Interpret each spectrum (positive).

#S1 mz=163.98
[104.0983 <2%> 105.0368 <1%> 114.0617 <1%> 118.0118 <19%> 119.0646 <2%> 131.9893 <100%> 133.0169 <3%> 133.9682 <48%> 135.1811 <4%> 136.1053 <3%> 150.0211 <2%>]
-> Reads as inorganic or metal-containing ion. A better scan would help confirm this. RT 19.4 min.

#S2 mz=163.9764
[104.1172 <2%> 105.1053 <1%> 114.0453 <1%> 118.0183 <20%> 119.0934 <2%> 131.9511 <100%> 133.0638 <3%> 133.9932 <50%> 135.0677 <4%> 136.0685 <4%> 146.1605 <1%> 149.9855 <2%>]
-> Reads as inorganic or metal-containing ion. A better scan would help confirm this. RT 19.4 min.

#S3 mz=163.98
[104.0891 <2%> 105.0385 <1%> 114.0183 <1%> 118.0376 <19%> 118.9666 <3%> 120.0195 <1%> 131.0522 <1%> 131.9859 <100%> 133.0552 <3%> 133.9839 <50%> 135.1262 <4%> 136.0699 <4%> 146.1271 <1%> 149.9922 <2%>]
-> Reads as inorganic or metal-containing ion. A better scan would help confirm this. RT 19.4 min.

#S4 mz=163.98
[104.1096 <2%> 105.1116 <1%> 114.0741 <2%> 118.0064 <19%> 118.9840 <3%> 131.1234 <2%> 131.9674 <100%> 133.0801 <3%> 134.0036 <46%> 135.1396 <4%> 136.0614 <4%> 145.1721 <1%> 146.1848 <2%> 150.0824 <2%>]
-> Reads as inorganic or metal-containing ion. A better scan would help confirm this. RT 19.5 min.

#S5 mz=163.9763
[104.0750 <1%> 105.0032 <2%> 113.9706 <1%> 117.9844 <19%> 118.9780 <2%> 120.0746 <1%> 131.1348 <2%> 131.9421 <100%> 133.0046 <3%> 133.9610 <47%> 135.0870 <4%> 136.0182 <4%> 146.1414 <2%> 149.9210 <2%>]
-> Reads as inorganic or metal-containing ion. A better scan would help confirm this. RT 19.5 min.

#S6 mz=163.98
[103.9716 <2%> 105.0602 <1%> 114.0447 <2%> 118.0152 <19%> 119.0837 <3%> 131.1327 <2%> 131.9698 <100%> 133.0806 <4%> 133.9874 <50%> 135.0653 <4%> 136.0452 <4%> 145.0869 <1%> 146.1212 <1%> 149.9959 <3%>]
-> Reads as inorganic or metal-containing ion. RT 19.5 min.

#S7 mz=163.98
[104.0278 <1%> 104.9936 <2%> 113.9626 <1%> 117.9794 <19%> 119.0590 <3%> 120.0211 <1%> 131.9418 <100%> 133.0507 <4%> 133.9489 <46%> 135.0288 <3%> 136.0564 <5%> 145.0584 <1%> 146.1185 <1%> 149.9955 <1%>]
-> Reads as inorganic or metal-containing ion. A better scan would help confirm this. RT 19.5 min.

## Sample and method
MS platform: LTQ Orbitrap Velos (Thermo Scientific)
Preparation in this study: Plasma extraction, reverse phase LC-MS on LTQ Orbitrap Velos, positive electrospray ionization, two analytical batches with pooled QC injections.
Run details: run type: pooled QC
Project: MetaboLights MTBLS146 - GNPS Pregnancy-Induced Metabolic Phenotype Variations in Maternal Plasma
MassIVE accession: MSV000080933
